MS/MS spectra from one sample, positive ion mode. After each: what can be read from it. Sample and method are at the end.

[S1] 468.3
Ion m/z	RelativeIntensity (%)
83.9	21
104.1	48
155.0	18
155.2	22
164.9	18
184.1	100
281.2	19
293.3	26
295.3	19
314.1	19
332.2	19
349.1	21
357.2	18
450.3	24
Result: Tentative composition C22H47NO7P+. Elutes at 5.7 min.

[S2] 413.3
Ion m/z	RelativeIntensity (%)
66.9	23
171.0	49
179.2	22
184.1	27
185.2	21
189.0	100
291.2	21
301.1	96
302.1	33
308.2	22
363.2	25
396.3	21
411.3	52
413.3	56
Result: Tentative composition C24H38NaO4+. Elutes at 9.0 min.

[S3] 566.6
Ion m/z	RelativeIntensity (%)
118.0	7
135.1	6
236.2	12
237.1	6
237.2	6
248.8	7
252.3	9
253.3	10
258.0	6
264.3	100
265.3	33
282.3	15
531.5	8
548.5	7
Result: Tentative composition C36H72NO3+. Elutes at 12.1 min.

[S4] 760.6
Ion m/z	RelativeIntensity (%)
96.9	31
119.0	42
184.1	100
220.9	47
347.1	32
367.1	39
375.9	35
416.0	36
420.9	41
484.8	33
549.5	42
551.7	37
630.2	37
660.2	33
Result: Tentative composition C42H83NO8P+. Elutes at 13.6 min.

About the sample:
Organism: Homo sapiens
Instrument: maXis
Preparation in this study: Sputum extracted sequentially with ethyl acetate then methanol, dried, redissolved in methanol. Bruker maXis qTOF, ESI positive, data-dependent MS/MS, water/acetonitrile gradient with 0.1% formic acid, 840 s run.
Clinical group: cystic fibrosis
Material: sputum
Extract: ethyl acetate then methanol
Method: LC-MS/MS positive mode, maXis qTOF
Title: Longitudinal CF Sputum Through Exacerbation UPLC-MS/MS
